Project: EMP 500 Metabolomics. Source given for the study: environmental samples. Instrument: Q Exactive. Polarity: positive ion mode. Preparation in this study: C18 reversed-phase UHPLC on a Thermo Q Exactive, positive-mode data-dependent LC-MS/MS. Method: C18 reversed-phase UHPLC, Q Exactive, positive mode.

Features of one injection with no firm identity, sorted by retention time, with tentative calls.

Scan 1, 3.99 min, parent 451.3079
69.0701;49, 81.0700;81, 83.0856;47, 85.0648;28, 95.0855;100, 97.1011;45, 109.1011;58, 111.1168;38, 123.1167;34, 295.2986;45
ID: By mass alone: 123.1167 C9H15+, 111.1168 C8H15+, 109.1011 C8H13+, 97.1011 C7H13+, 95.0855 C7H11+, 85.0648 C5H9O+, 83.0856 C6H11+, 81.0700 C6H9+, 69.0701 C5H9+. Candidate ion formulas, none certain: C23H47O6S+ 0.24.

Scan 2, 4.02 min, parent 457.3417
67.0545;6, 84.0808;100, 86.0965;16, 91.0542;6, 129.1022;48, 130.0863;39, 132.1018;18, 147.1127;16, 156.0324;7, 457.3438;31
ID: A weak lead: FA 22:6 amide of lysine, C28H44N2O3, [M+H]+.
Fragment ions: 67.0545 = C5H7+; 84.0808 = C5H10N+; 86.0965 = C5H12N+; 91.0542 = C7H7+; 129.1022 = C6H13N2O+; 130.0863 = C6H12NO2+; 132.1018 = C6H14NO2+; 147.1127 = C6H15N2O2+; 457.3438 = C28H45N2O3+ precursor

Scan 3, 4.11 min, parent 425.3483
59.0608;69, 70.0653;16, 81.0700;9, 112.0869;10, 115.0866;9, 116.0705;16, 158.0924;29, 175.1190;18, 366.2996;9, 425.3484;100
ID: Likely the lipid FA 17:1 amide of arginine (C23H44N4O3, [M+H]+).
Fragment ions: 59.0608 = C2H7N2+; 70.0653 = C4H8N+; 81.0700 = C6H9+; 112.0869 = C5H10N3+; 115.0866 = C5H11N2O+; 116.0705 = C5H10NO2+; 158.0924 = C6H12N3O2+; 175.1190 = C6H15N4O2+; 366.2996 = C22H40NO3+ (CH5N3 lost); 425.3484 = C23H45N4O3+ precursor

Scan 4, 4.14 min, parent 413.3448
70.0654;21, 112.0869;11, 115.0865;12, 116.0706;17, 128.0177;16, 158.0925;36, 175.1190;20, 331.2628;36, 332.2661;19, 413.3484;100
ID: Tentative composition C24H46NO4+. What was isolated is the M+1 isotope of that ion.

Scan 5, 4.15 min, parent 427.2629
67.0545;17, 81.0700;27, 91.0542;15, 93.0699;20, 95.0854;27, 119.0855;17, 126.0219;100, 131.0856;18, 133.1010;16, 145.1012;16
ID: By mass alone: 145.1012 C11H13+, 133.1010 C10H13+, 131.0856 C10H11+, 119.0855 C9H11+, 95.0854 C7H11+, 93.0699 C7H9+, 91.0542 C7H7+, 81.0700 C6H9+, 67.0545 C5H7+. Often a marker: 91.0542 (benzyl or tropylium); isomers are possible. Candidate ion formulas, none certain: C22H39N2O4S+ 0.16.

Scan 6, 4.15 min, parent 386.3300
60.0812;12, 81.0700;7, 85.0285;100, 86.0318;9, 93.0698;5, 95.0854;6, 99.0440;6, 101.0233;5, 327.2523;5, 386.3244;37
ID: By mass alone: 101.0233 C4H5O3+, 99.0440 C5H7O2+, 95.0854 C7H11+, 93.0698 C7H9+, 85.0285 C4H5O2+, 81.0700 C6H9+, 60.0812 C3H10N+. Often a marker: 85.0285 (the acylcarnitine marker); isomers are possible.

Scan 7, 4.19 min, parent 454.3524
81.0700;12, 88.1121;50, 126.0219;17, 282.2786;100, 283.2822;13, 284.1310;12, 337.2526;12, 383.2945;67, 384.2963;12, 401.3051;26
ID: Tentative composition C26H48NO5+. Class: Steroids and steroid derivatives.
Fragment ions: 81.0700 = C6H9+; 282.2786 = C18H36NO+; 337.2526 = C24H33O+; 383.2945 = C26H39O2+ (H9NO3 lost); 401.3051 = C26H41O3+ (2 H2O + NH3 lost)

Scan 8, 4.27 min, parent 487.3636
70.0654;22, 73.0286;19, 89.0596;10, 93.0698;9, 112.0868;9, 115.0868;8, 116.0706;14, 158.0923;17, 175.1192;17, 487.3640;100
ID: Ion C28H47N4O3+, likely [M+H]+ of C28H46N4O3; structure open. This scan alone may not settle the call.
Fragment ions: 70.0654 = C4H8N+; 73.0286 = C3H5O2+; 93.0698 = C7H9+; 112.0868 = C5H10N3+; 115.0868 = C5H11N2O+; 116.0706 = C5H10NO2+; 158.0923 = C6H12N3O2+; 175.1192 = C6H15N4O2+; 487.3640 = C28H47N4O3+ precursor

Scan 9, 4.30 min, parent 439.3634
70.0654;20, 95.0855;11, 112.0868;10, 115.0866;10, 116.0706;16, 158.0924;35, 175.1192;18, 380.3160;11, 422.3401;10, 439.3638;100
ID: A weak lead: FA 18:1 amide of arginine, C24H46N4O3, [M+H]+.
Fragment ions: 70.0654 = C4H8N+; 95.0855 = C7H11+; 112.0868 = C5H10N3+; 115.0866 = C5H11N2O+; 116.0706 = C5H10NO2+; 158.0924 = C6H12N3O2+; 175.1192 = C6H15N4O2+; 380.3160 = C23H42NO3+ (CH5N3 lost); 439.3638 = C24H47N4O3+ precursor

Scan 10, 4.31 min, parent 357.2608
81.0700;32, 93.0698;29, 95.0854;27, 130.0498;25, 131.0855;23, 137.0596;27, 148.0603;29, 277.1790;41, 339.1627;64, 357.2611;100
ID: The ion is C18H38NaO5+. Class: Organooxygen compounds. Another ion of the same compound would help confirm this.
Fragment ions: 81.0700 = C6H9+; 93.0698 = C7H9+; 95.0854 = C7H11+; 131.0855 = C10H11+; 357.2611 = C18H38NaO5+ precursor

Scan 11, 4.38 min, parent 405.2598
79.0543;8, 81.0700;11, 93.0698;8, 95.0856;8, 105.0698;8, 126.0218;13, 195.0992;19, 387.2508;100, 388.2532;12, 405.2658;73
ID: Neutral losses: H2O to 387.2508. Candidate ion formulas, none certain: C19H37N2O7+ 0.56. Top candidate: [M+H]+ of C19H36N2O7. If C19H37N2O7+: fragment formulas: 387.2508 C19H35N2O6+, 105.0698 C8H9+, 95.0856 C7H11+, 93.0698 C7H9+, 81.0700 C6H9+, 79.0543 C6H7+. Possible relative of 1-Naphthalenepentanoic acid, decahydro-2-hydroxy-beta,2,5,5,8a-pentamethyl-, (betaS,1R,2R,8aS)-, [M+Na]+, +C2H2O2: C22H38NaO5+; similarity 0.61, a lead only.

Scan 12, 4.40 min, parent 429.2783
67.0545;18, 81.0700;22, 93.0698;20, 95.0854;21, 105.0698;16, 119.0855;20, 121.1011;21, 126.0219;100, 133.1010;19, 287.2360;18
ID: A weak lead: FA 20:4 amide of taurine, C22H37NO4S, [M+NH4]+.
Fragment ions: 67.0545 = C5H7+; 81.0700 = C6H9+; 93.0698 = C7H9+; 95.0854 = C7H11+; 105.0698 = C8H9+; 119.0855 = C9H11+; 121.1011 = C9H13+; 126.0219 = C2H8NO3S+; 133.1010 = C10H13+; 287.2360 = C20H31O+

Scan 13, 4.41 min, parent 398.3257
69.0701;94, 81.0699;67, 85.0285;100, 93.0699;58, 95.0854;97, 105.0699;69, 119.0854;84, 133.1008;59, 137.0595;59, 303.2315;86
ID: Tentative composition C23H44NO4+.
Fragment ions: 69.0701 = C5H9+; 81.0699 = C6H9+; 85.0285 = C4H5O2+; 93.0699 = C7H9+; 95.0854 = C7H11+; 105.0699 = C8H9+; 119.0854 = C9H11+; 133.1008 = C10H13+; 137.0595 = C8H9O2+; 303.2315 = C20H31O2+ (C3H13NO2 lost)

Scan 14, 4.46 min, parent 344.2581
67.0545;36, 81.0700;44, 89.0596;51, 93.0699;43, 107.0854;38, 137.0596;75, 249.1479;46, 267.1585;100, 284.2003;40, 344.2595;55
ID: The ion is C22H34NO2+.
Fragment ions: 67.0545 = C5H7+; 81.0700 = C6H9+; 93.0699 = C7H9+; 107.0854 = C8H11+; 137.0596 = C8H9O2+; 284.2003 = C19H26NO+ (C3H8O lost); 344.2595 = C22H34NO2+ precursor

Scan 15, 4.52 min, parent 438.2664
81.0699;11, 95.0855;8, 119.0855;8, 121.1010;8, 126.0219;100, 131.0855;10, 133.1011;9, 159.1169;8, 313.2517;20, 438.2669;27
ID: A weak lead: FA 22:5 amide of taurine, C24H39NO4S, [M+H]+.
Fragment ions: 81.0699 = C6H9+; 95.0855 = C7H11+; 119.0855 = C9H11+; 121.1010 = C9H13+; 126.0219 = C2H8NO3S+; 131.0855 = C10H11+; 133.1011 = C10H13+; 159.1169 = C12H15+; 313.2517 = C22H33O+; 438.2669 = C24H40NO4S+ precursor

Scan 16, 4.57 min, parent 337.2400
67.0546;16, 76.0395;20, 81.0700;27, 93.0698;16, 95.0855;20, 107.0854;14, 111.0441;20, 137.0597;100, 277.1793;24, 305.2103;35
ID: By mass alone: 111.0441 C6H7O2+, 107.0854 C8H11+, 95.0855 C7H11+, 93.0698 C7H9+, 81.0700 C6H9+, 76.0395 C2H6NO2+, 67.0546 C5H7+.

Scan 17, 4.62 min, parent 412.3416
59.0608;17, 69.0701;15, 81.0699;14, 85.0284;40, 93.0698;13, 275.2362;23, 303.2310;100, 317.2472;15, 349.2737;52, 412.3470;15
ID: The ion is C24H46NO4+. Class: Fatty Acyls. This scan alone may not settle the call.
Fragment ions: 69.0701 = C5H9+; 81.0699 = C6H9+; 85.0284 = C4H5O2+; 93.0698 = C7H9+; 317.2472 = C21H33O2+ (C3H13NO2 lost); 349.2737 = C22H37O3+ (C2H9NO lost)

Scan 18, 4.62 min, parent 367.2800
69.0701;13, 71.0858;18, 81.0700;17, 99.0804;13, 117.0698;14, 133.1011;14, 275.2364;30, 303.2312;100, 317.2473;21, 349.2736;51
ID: By mass alone: 133.1011 C10H13+, 117.0698 C9H9+, 99.0804 C6H11O+, 81.0700 C6H9+, 71.0858 C5H11+, 69.0701 C5H9+.

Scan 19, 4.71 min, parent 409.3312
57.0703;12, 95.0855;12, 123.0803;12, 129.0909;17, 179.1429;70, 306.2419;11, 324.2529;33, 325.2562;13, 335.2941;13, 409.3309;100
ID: Likely the lipid MG 22:3 (C25H44O4, [M+H]+).
Fragment ions: 57.0703 = C4H9+; 95.0855 = C7H11+; 123.0803 = C8H11O+; 129.0909 = C7H13O2+; 179.1429 = C12H19O+; 335.2941 = C22H39O2+ (C3H6O2 lost); 409.3309 = C25H45O4+ precursor

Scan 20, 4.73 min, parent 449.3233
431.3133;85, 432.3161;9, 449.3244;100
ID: Tentative composition C25H46NaO5+.
Fragment ions: 431.3133 = C25H44NaO4+ (H2O lost); 449.3244 = C25H46NaO5+ precursor

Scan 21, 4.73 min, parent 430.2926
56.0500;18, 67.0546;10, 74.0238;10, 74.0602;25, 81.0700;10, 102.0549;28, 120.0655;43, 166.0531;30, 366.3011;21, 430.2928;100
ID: Tentative composition C24H41NNaO4+. Another ion of the same compound would help confirm this.
Fragment ions: 56.0500 = C3H6N+; 67.0546 = C5H7+; 74.0238 = C2H4NO2+; 74.0602 = C3H8NO+; 81.0700 = C6H9+; 102.0549 = C4H8NO2+; 120.0655 = C4H10NO3+; 366.3011 = C22H40NO3+ (C2HNaO lost); 430.2928 = C24H41NNaO4+ precursor

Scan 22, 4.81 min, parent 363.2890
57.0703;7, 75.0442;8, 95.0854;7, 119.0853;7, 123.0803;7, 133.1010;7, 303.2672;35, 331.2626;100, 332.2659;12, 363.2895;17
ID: Ion C23H39O3+, likely [M+H]+ of C23H38O3; structure open.
Fragment ions: 57.0703 = C4H9+; 75.0442 = C3H7O2+; 95.0854 = C7H11+; 119.0853 = C9H11+; 123.0803 = C8H11O+; 133.1010 = C10H13+; 303.2672 = C21H35O+ (C2H4O2 lost); 331.2626 = C22H35O2+ (CH4O lost); 363.2895 = C23H39O3+ precursor

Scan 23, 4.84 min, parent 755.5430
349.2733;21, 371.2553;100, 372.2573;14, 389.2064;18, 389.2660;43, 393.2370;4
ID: Tentative composition C44H76NaO8+. Another ion of the same compound would help confirm this.
Fragment ions: 349.2733 = C22H37O3+; 371.2553 = C22H36NaO3+; 389.2660 = C22H38NaO4+

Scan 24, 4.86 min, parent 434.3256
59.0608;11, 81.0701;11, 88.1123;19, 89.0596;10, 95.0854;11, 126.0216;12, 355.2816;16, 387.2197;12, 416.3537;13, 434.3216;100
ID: By mass alone: 95.0854 C7H11+, 89.0596 C4H9O2+, 88.1123 C5H14N+, 81.0701 C6H9+, 59.0608 C2H7N2+. Often a marker: 89.0596 (polyethylene glycol unit); isomers are possible.

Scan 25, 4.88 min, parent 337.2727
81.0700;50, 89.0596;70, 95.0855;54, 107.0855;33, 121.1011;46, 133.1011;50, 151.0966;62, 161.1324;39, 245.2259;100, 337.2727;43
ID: Tentative composition C21H37O3+.
Fragment ions: 81.0700 = C6H9+; 95.0855 = C7H11+; 107.0855 = C8H11+; 121.1011 = C9H13+; 133.1011 = C10H13+; 161.1324 = C12H17+; 245.2259 = C18H29+ (C3H8O3 lost); 337.2727 = C21H37O3+ precursor
Candidates for C21H36O3 [M+H]+, with the chance of each: Pregnanetriol, CC(O)C1(O)CCC2C3CCC4CC(O)CCC4(C)C3CCC21C 0.26; something else 0.74

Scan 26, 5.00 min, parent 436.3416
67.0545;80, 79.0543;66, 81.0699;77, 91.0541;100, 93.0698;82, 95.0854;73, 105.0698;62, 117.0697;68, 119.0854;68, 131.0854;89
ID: A weak lead: MG 23:5, C26H42O4, [M+NH4]+.
Fragment ions: 67.0545 = C5H7+; 79.0543 = C6H7+; 81.0699 = C6H9+; 91.0541 = C7H7+; 93.0698 = C7H9+; 95.0854 = C7H11+; 105.0698 = C8H9+; 117.0697 = C9H9+; 119.0854 = C9H11+; 131.0854 = C10H11+

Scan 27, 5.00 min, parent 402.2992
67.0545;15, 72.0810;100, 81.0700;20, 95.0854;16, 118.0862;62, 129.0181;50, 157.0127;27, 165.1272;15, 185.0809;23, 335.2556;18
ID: Ion C25H40NO3+, likely [M+H]+ of C25H39NO3; structure open. Class: Carboxylic acids and derivatives.
Fragment ions: 67.0545 = C5H7+; 72.0810 = C4H10N+; 81.0700 = C6H9+; 95.0854 = C7H11+; 118.0862 = C5H12NO2+; 165.1272 = C11H17O+

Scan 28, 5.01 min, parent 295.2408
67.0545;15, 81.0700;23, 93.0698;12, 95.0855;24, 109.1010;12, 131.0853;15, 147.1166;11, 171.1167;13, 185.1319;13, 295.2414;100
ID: Tentative composition C22H31+. This scan alone may not settle the call.
Fragment ions: 67.0545 = C5H7+; 81.0700 = C6H9+; 93.0698 = C7H9+; 95.0855 = C7H11+; 109.1010 = C8H13+; 131.0853 = C10H11+; 147.1166 = C11H15+; 171.1167 = C13H15+; 185.1319 = C14H17+; 295.2414 = C22H31+ precursor

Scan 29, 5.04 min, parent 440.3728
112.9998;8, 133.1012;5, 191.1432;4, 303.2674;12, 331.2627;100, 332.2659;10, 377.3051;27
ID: The ion is C26H50NO4+. This scan alone may not settle the call. Some main peaks are unassigned, so the spectrum may be mixed.

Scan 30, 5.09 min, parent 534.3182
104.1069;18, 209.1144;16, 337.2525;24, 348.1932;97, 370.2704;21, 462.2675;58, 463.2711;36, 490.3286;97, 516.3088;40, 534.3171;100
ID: Ion C31H45NNaO5+, likely [M+Na]+ of C31H45NO5; structure open. Another ion of the same compound would help confirm this.
Fragment ions: 104.1069 = C5H14NO+; 209.1144 = C10H18NaO3+; 337.2525 = C24H33O+; 348.1932 = C21H27NNaO2+; 370.2704 = C22H37NNaO2+; 490.3286 = C30H45NNaO3+ (CO2 lost); 516.3088 = C31H43NNaO4+ (H2O lost); 534.3171 = C31H45NNaO5+ precursor
